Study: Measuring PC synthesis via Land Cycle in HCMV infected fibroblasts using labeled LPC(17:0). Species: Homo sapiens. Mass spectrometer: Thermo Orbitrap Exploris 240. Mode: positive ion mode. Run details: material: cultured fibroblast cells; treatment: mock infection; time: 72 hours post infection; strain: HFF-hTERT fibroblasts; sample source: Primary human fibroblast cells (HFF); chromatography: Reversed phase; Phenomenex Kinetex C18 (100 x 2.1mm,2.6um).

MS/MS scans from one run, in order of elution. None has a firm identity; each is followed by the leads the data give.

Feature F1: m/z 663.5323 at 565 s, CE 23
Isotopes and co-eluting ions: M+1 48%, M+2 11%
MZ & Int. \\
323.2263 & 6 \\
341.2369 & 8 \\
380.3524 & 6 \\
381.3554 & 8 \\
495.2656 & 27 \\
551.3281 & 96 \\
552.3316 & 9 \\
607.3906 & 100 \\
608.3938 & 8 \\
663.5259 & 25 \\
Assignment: Composition C39H76KO5+; not identified further. Another ion of the same compound would help confirm this. Some main peaks are unassigned, so the spectrum may be mixed.

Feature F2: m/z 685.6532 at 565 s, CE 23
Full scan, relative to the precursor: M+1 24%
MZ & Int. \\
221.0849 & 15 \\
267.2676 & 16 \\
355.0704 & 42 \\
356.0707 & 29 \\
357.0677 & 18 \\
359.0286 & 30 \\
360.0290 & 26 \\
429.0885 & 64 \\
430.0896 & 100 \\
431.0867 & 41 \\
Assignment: Reads as siloxane background ion.

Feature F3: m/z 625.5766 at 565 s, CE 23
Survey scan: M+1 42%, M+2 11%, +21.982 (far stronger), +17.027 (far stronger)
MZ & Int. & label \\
76.8748 & 9 &  \\
189.2405 & 11 &  \\
202.0659 & 16 &  \\
341.3050 & 43 & C21H41O3+ \\
387.4435 & 10 &  \\
391.3077 & 18 &  \\
607.5656 & 100 & C39H75O4+ (H2O lost) \\
Assignment: Composition C39H77O5+; not identified further. Class: Glycerolipids. A better scan would help confirm this.

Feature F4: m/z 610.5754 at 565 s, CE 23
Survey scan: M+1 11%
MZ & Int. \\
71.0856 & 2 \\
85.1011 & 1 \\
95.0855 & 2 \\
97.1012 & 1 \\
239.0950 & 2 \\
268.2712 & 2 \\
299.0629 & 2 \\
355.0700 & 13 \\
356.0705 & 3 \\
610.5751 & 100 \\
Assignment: Reads as siloxane background ion.

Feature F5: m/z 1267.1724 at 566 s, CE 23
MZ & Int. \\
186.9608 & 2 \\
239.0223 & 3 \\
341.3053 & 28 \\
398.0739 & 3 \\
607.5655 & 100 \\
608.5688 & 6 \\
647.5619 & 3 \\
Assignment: Ion formula probably C78H156NO10+. Another ion of the same compound would help confirm this. Some main peaks are unassigned, so the spectrum may be mixed.

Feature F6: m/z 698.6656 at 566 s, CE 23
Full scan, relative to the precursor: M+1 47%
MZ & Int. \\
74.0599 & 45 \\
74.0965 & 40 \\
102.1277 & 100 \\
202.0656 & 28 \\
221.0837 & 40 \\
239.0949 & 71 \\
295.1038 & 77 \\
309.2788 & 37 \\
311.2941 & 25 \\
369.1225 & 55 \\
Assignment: Composition C43H88NO5+; not identified further.

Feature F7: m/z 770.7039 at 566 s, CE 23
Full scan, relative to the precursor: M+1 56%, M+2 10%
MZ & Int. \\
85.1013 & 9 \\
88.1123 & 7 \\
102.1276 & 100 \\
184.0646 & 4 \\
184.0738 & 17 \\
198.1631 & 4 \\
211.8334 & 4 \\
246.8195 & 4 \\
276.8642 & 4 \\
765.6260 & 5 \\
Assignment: Formula: undetermined. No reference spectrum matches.

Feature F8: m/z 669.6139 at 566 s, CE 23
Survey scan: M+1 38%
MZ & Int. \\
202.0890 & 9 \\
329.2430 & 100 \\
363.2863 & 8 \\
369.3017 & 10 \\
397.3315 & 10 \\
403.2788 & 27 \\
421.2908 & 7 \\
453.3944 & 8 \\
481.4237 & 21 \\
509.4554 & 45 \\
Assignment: Formula candidates: C40H81N2O5+ (score 0.72, explains 43%). Assuming C40H81N2O5+: fragments: 509.4554 C32H61O4+, 481.4237 C30H57O4+, 453.3944 C28H53O4+, 397.3315 C24H45O4+, 329.2430 C17H33N2O4+. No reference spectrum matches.

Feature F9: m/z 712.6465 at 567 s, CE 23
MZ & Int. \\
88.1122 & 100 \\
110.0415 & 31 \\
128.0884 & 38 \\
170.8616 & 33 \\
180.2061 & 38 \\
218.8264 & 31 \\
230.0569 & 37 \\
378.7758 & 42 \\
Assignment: Ion formula probably C43H86NO6+. A better scan would help confirm this. The spectrum may be mixed.

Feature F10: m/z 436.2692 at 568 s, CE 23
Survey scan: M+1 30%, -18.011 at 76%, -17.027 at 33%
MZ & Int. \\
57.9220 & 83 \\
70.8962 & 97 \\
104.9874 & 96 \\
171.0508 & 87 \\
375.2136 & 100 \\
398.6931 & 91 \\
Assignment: Ion formula probably C24H38NO6+. A better scan would help confirm this. Some main peaks are unassigned, so the spectrum may be mixed.

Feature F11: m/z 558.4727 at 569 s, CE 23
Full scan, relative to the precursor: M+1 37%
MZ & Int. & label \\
89.0598 & 14 &  \\
118.0100 & 12 &  \\
119.1249 & 12 &  \\
133.0863 & 12 &  \\
274.1708 & 11 &  \\
288.3206 & 14 &  \\
369.2999 & 58 & C22H41O4+ \\
397.3306 & 100 & C24H45O4+ \\
482.4291 & 16 &  \\
Assignment: Ion formula probably C32H64NO6+.

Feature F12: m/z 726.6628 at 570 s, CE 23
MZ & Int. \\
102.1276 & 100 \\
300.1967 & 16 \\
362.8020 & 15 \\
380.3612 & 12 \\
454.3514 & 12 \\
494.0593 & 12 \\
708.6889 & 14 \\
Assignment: Ion formula probably C44H88NO6+. A better scan would help confirm this. The spectrum may be mixed.

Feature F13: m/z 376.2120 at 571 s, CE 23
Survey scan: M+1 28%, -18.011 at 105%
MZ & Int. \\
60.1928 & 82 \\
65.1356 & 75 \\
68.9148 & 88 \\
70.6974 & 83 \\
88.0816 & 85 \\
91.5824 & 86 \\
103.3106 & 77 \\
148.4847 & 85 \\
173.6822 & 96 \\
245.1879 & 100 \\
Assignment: Ion formula probably C21H30NO5+. A better scan would help confirm this. Some main peaks are unassigned, so the spectrum may be mixed.

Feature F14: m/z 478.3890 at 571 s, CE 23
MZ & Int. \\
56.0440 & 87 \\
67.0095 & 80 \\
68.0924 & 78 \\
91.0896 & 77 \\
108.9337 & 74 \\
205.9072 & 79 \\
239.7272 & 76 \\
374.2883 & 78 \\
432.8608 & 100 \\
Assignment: Ion formula probably C29H52NO4+. A better scan would help confirm this. Some main peaks are unassigned, so the spectrum may be mixed. The spectrum may be mixed.

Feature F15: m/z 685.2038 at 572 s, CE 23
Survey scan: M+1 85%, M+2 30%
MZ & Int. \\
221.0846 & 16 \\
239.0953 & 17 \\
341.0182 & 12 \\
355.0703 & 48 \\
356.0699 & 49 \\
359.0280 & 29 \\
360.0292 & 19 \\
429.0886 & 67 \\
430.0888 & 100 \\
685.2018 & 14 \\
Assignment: Reads as siloxane background ion.
